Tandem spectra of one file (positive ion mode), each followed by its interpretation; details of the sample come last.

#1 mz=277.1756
80.9485: 0.186, 84.9611: 0.066, 87.0455: 0.068 C4H7O2+ (C8H18N2O3 lost), 89.0608: 0.021, 100.0772: 0.425 C5H10NO+ (C7H15NO4 lost), 101.0801: 0.023, 111.0451: 0.039 C6H7O2+ (C6H18N2O3 lost), 112.0761: 0.154 C6H10NO+ (C6H15NO4 lost), 114.0927: 0.031 C6H12NO+ (C6H13NO4 lost), 128.0717: 0.019, 130.0879: 0.343 C6H12NO2+ (C6H13NO3 lost), 149.0234: 0.142 C8H5O3+ (C4H20N2O2 lost), 155.0726: 0.061, 159.0912: 0.022, 173.0832: 0.096 C8H13O4+ (C4H12N2O lost), 174.1124: 0.611 C8H16NO3+ (C4H9NO2 lost), 175.1186: 0.074, 217.1098: 0.026 C10H17O5+ (C2H8N2 lost), 237.9111: 0.024, 261.1365: 0.025, 277.1756: 1.000 precursor
ID: Likely formula C12H24N2O5 ([M+H]+, ion C12H25N2O5+). Likely class: Oxazinanes. This scan alone may not settle the call. Confidence 0.83. RT = 20 s.
Candidates for C12H24N2O5 [M+H]+, with the chance of each: [O-][N+]1(CCOCC[N+]2([O-])CCOCC2)CCOCC1 (in silico) 12% | 4-[2-(2-morpholin-4-yloxyethoxy)ethoxy]morpholine, C(CON1CCOCC1)OCCON1CCOCC1 3% | other 85%

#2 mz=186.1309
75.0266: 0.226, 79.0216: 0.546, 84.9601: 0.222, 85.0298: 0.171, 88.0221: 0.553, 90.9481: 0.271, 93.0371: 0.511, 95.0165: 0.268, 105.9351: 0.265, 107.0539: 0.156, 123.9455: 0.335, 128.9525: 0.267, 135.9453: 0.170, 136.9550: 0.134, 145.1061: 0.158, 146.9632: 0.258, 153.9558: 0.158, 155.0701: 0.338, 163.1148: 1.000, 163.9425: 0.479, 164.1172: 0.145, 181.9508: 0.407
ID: Ion formula probably C10H20NS+. Much of the strong signal is not assigned to this ion. RT = 193 s

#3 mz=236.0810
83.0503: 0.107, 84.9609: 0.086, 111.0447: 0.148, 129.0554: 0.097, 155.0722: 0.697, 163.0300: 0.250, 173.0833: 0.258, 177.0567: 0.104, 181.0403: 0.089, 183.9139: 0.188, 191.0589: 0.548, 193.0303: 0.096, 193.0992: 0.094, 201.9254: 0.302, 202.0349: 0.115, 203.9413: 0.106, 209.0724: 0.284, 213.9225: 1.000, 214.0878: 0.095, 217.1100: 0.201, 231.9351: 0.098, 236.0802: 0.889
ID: Mass differences fit CH3NO to 191.0589. No confident formula. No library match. RT = 205 s

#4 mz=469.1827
101.9111: 0.021, 115.0559: 0.022 C9H7+, 121.0545: 0.024, 133.0664: 0.128 C9H9O+, 140.0703: 0.022, 192.9855: 0.020, 276.6935: 0.021, 278.9497: 0.020, 319.1190: 0.076, 329.7176: 0.026, 360.8812: 0.021, 422.1178: 0.022, 424.3258: 0.031, 433.7965: 0.023, 451.1785: 0.025 C24H28NaO7+ (H2O lost), 469.1813: 1.000 precursor
ID: Ion formula probably C24H30NaO8+. This scan alone may not settle the call. Confidence 0.85. RT = 264 s.
Candidates for C24H30O8 [M+Na]+, with the chance of each: CC=Cc1cc(OC)c(OC(C)C(OC(C)=O)c2cc(OC)c(O)c(OC)c2)c(OC)c1 12% | other 88%

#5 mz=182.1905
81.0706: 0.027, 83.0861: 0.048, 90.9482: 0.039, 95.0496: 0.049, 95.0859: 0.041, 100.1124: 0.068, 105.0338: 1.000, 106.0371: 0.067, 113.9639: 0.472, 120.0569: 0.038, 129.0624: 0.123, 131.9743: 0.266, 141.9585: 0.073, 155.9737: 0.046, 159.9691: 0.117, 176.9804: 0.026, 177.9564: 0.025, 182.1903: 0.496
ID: Ion formula probably C12H24N+. Much of the strong signal is not assigned to this ion. RT = 288 s

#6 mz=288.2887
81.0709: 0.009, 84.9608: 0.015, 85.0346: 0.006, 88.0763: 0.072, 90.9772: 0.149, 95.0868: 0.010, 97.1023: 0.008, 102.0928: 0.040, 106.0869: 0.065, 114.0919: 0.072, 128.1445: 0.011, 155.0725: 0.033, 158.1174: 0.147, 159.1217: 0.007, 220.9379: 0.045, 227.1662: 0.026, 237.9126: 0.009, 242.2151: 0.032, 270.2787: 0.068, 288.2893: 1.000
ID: Ion formula probably C17H38NO2+. This scan alone may not settle the call. RT = 304 s

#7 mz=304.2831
81.0712: 0.019 C6H9+, 84.9608: 0.018, 88.0770: 0.069 C4H10NO+, 90.9779: 0.017, 93.0386: 0.010, 96.0902: 0.011, 118.0881: 0.051 C5H12NO2+ (C12H26O lost), 122.0745: 0.018, 122.0812: 0.095 C4H12NO3+ (C13H26 lost), 155.0720: 0.046, 213.1544: 0.013, 237.9395: 0.020, 240.9134: 0.012, 256.2633: 0.317 C16H34NO+ (CH4O2 lost), 257.2714: 0.071, 261.1562: 0.011, 304.2841: 1.000 precursor
ID: [M+H]+ of C17H37NO3; a weak lead is N,N-bis(2-hydroxyethyl)tridecan-1-amine oxide, CCCCCCCCCCCCC[N+]([O-])(CCO)CCO or something close to it. Confidence 0.65. RT = 307 s.
Candidates for C17H37NO3 [M+H]+, with the chance of each: N,N-bis(2-hydroxyethyl)tridecan-1-amine oxide, CCCCCCCCCCCCC[N+]([O-])(CCO)CCO 65% | other 35%

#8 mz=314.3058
84.9608: 0.049, 89.0611: 0.107, 97.0768: 0.022, 103.0756: 0.164 C5H11O2+, 106.0874: 0.029 C4H12NO2+, 116.0717: 0.034 C5H10NO2+ (C14H30 lost), 122.0610: 0.034, 133.0872: 0.052, 136.1628: 0.024, 138.0559: 0.056, 139.0866: 0.251, 140.0717: 0.047, 147.1030: 0.039, 149.0613: 0.106, 151.0877: 0.030, 184.2085: 0.029 C12H26N+ (C7H14O2 lost), 232.9306: 0.054, 250.9421: 0.035, 268.2997: 0.433 C18H38N+ (CH2O2 lost), 269.3069: 0.043, 297.1927: 0.049, 314.3053: 1.000 precursor
ID: Likely formula C19H39NO2 ([M+H]+, ion C19H40NO2+). Likely class: Carboxylic acids and derivatives. Confidence 0.85. RT = 330 s.
Candidates for C19H39NO2 [M+H]+, with the chance of each: CCCCCCCCCCCC(NCCCCCC)C(=O)O (in silico) 15% | other 85%

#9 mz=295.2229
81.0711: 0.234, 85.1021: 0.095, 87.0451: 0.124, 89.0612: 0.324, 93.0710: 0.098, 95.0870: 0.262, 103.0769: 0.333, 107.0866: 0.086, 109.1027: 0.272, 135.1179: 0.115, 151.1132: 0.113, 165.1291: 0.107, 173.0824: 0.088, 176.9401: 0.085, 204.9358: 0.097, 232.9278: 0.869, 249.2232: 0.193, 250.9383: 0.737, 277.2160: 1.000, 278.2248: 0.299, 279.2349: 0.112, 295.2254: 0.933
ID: Fragments with one fitting formula: 135.1179 C10H15+, 109.1027 C8H13+, 107.0866 C8H11+, 95.0870 C7H11+, 93.0710 C7H9+, 89.0612 C4H9O2+, 87.0451 C4H7O2+, 85.1021 C6H13+, 81.0711 C6H9+. Often a marker: 89.0612 (polyethylene glycol unit); isomers are possible. No confident formula. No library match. RT = 352 s

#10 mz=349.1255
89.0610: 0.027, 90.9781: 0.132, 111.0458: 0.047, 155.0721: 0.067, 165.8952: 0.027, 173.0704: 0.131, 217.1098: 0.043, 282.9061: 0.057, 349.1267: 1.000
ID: Fragments with one fitting formula: 111.0458 C6H7O2+, 89.0610 C4H9O2+. Often a marker: 89.0610 (polyethylene glycol unit); isomers are possible. No confident formula. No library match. RT = 356 s

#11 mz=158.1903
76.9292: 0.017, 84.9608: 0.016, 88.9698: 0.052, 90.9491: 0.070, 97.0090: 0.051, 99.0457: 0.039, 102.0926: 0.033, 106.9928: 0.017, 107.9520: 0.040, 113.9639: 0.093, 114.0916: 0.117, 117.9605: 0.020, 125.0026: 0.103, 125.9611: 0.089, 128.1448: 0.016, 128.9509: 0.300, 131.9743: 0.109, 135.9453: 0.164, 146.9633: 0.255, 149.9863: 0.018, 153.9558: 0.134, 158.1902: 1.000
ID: Ion formula probably C10H24N+. This spectrum alone may not be enough to confirm it. Much of the strong signal is not assigned to this ion. RT = 356 s

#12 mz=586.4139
77.0169: 0.033, 85.1018: 0.279 C6H13+, 87.0451: 0.049 C4H7O2+, 89.0602: 1.000 C4H9O2+, 90.0649: 0.044, 121.1204: 0.044, 126.0070: 0.039, 133.0878: 0.475 C6H13O3+, 156.8784: 0.041, 177.1003: 0.050, 177.1142: 0.236 C8H17O4+, 205.1087: 0.088 C9H17O5+, 215.2025: 0.147 C13H27O2+
ID: Likely formula C28H56O11 ([M+NH4]+, ion C28H60NO11+). Confidence 0.89. RT = 375 s.
Candidates for C28H56O11 [M+NH4]+, with the chance of each: CCCCCCCCCOCCOCCOCCOCCOCCOCCOCCOCCOCCC(=O)O (in silico) 15% | CCCCCCCCCOCCOCCOCCOCCOCCOCCOCCOCCOCC(=O)OC (in silico) 6% | other 79%

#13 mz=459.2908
89.0606: 0.016 C4H9O2+, 90.9777: 0.024, 119.0856: 0.134 C9H11+, 133.0869: 0.029 C6H13O3+, 145.9894: 0.016, 174.0095: 0.018, 197.8459: 0.016, 208.0976: 0.019, 403.2061: 0.021, 459.2896: 1.000 precursor
ID: Likely formula C22H44O8 ([M+Na]+, ion C22H44NaO8+). Another ion of the same compound would help confirm this. Confidence 0.77. RT = 383 s

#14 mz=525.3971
85.0980: 0.045, 85.1026: 0.167 C6H13+, 87.0454: 0.029, 89.0601: 1.000 C4H9O2+, 110.0512: 0.026, 117.0924: 0.031, 133.0876: 0.437 C6H13O3+, 140.0700: 0.029, 177.1146: 0.120 C8H17O4+, 243.2359: 0.037, 322.7196: 0.030, 395.0446: 0.032, 481.3785: 0.054 C25H53O8+ (C2H4O lost)
ID: [M+H]+ of C27H56O9; a weak lead is CCCCCCCCCCCOCCOCCOCCOCCOCCOCCOCCOCCO or something close to it. Likely class: Organooxygen compounds. Confidence 0.53. RT = 389 s.
Candidates for C27H56O9 [M+H]+, with the chance of each: CCCCCCCCCCCOCCOCCOCCOCCOCCOCCOCCOCCO 53% | other 47%

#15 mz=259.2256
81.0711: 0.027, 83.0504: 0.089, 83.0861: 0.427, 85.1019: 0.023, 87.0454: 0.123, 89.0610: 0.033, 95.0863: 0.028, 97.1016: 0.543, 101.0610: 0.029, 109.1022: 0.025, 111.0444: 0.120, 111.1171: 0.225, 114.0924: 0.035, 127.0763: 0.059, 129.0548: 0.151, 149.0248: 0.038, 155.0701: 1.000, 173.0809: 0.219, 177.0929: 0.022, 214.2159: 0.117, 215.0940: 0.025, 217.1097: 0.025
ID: Likely formula C15H30O3 ([M+H]+, ion C15H31O3+). RT = 390 s

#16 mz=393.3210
85.1018: 0.196 C6H13+, 89.0602: 1.000, 90.0643: 0.045, 97.1026: 0.021, 133.0859: 0.473, 134.0903: 0.021, 149.0231: 0.152, 150.0287: 0.091, 151.0295: 0.020, 151.0983: 0.025, 177.1142: 0.074, 195.1257: 0.061, 239.1482: 0.133 C10H23O6+ (C11H22 lost), 349.2396: 0.020, 349.3015: 0.066, 393.3249: 0.025 precursor
ID: [M+H]+ of C21H44O6; a weak lead is 2-[2-[2-[2-(2-undecoxyethoxy)ethoxy]ethoxy]ethoxy]ethanol, CCCCCCCCCCCOCCOCCOCCOCCOCCO or something close to it. Confidence 0.51. RT = 392 s.
Candidates for C21H44O6 [M+H]+, with the chance of each: 2-[2-[2-[2-(2-undecoxyethoxy)ethoxy]ethoxy]ethoxy]ethanol, CCCCCCCCCCCOCCOCCOCCOCCOCCO 51% | CCCCCCCCC(C)COCCOCCOCCOCCOCCO 4% | CCCCCCCC(C)CCOCCOCCOCCOCCOCCO 3% | CCCCCCC(C)CCCOCCOCCOCCOCCOCCO 3% | other 39%

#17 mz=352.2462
79.0220: 0.049, 81.0191: 1.000 CH5O4+, 93.0379: 0.055, 94.0269: 0.250 C3H5NNaO+, 95.0171: 0.121, 95.0866: 0.037, 108.0435: 0.049, 117.0739: 0.073, 122.0591: 0.035, 136.0750: 0.055, 150.0905: 0.153, 165.1140: 0.144 C7H17O4+ (C11H18NNa lost), 180.1014: 0.054, 191.2350: 0.027, 194.1151: 0.774 C9H17NNaO2+ (C9H18O2 lost), 195.1212: 0.062, 210.1128: 0.125 C9H17NNaO3+ (C9H18O lost), 215.1423: 0.027, 230.1425: 0.055, 331.3059: 0.121
ID: Likely formula C18H35NO4 ([M+Na]+, ion C18H35NNaO4+). Confidence 0.76. RT = 415 s.
Candidates for C18H35NO4 [M+Na]+, with the chance of each: CCCCCCCCC1OOC(CCCCCCCC(N)=O)O1 (in silico) 19% | other 81%

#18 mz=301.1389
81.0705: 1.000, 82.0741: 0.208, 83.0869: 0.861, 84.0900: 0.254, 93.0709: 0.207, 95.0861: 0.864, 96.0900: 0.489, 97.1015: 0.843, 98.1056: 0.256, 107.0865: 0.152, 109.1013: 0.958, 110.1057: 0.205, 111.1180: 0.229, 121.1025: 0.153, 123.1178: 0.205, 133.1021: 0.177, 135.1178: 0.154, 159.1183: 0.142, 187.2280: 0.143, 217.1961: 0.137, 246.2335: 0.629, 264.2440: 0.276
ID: Fragments with one fitting formula: 159.1183 C12H15+, 135.1178 C10H15+, 133.1021 C10H13+, 123.1178 C9H15+, 121.1025 C9H13+, 111.1180 C8H15+, 107.0865 C8H11+, 97.1015 C7H13+, 93.0709 C7H9+, 83.0869 C6H11+, 81.0705 C6H9+. No confident formula. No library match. RT = 431 s

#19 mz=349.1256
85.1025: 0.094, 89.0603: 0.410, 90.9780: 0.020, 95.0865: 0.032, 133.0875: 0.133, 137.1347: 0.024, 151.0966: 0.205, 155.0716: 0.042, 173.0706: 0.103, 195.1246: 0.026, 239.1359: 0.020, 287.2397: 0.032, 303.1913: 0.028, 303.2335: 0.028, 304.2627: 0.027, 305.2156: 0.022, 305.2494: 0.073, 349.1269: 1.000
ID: Fragments with one fitting formula: 137.1347 C10H17+, 95.0865 C7H11+, 89.0603 C4H9O2+, 85.1025 C6H13+. Often a marker: 89.0603 (polyethylene glycol unit); isomers are possible. Tentative formulas, best first: C13H21N2O9+ (70% of fragment height). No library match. RT = 437 s

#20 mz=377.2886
80.9490: 0.028, 83.0866: 0.027, 85.1016: 0.214 C6H13+, 89.0602: 1.000 C4H9O2+, 90.0638: 0.028, 95.0866: 0.027, 107.0715: 0.035, 111.1178: 0.022, 133.0861: 0.327 C6H13O3+, 134.0910: 0.027, 151.0985: 0.043 C6H15O4+, 177.1139: 0.046 C8H17O4+, 189.9917: 0.025, 195.1228: 0.246 C8H19O5+ (C12H22O lost), 201.0645: 0.030, 313.2115: 0.041, 333.2450: 0.051, 337.2115: 0.126, 355.2163: 0.195
ID: Likely formula C20H40O6 ([M+H]+, ion C20H41O6+). This scan alone may not settle the call. Confidence 0.87. RT = 441 s

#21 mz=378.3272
80.9489: 0.083, 81.0714: 0.073 C6H9+, 83.0866: 0.072 C6H11+, 85.1022: 0.137 C6H13+, 89.0602: 1.000, 97.1024: 0.062 C7H13+, 133.0860: 0.528, 151.0980: 0.083 C6H15O4+, 195.1085: 0.079, 195.1255: 0.419, 237.9587: 0.078, 242.0978: 0.074, 311.1935: 0.073, 333.2430: 0.165, 335.2845: 0.366, 337.2086: 0.284, 355.2208: 0.378
ID: Likely formula C20H40O5 ([M+NH4]+, ion C20H44NO5+). Confidence 0.72. RT = 444 s

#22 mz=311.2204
81.0712: 0.384 C6H9+, 83.0860: 0.531 C6H11+, 85.1016: 0.302 C6H13+, 91.0555: 0.214 C7H7+, 93.0713: 0.204 C7H9+, 95.0860: 0.536 C7H11+, 97.0662: 0.161 C6H9O+, 97.1016: 0.500 C7H13+, 107.0870: 0.234 C8H11+, 109.1014: 0.309 C8H13+, 111.0818: 0.148 C7H11O+, 111.1183: 0.177 C8H15+, 121.1014: 0.335 C9H13+ (C9H18O4 lost), 123.1170: 0.182 C9H15+ (C9H16O4 lost), 125.0978: 0.145 C8H13O+ (C10H18O3 lost), 135.1168: 0.252 C10H15+ (C8H16O4 lost), 137.1340: 0.121 C10H17+ (C8H14O4 lost), 149.1328: 0.234 C11H17+ (C7H14O4 lost), 163.1506: 0.159 C12H19+ (C6H12O4 lost), 275.2732: 0.228, 293.2831: 0.201, 311.2240: 1.000 precursor
ID: Ion formula probably C18H31O4+. This spectrum alone may not be enough to confirm it. Confidence 0.55. RT = 451 s

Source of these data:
Source: Homo sapiens
Instrument: Q Exactive
Study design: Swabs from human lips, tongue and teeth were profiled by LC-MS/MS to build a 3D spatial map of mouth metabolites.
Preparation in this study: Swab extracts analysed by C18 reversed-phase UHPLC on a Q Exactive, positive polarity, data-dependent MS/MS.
Method: C18 RP-UHPLC, Q Exactive, positive mode
Material: mouth swab
Study: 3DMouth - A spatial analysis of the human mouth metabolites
Tags: Human, Swab, Mouth, Teeth
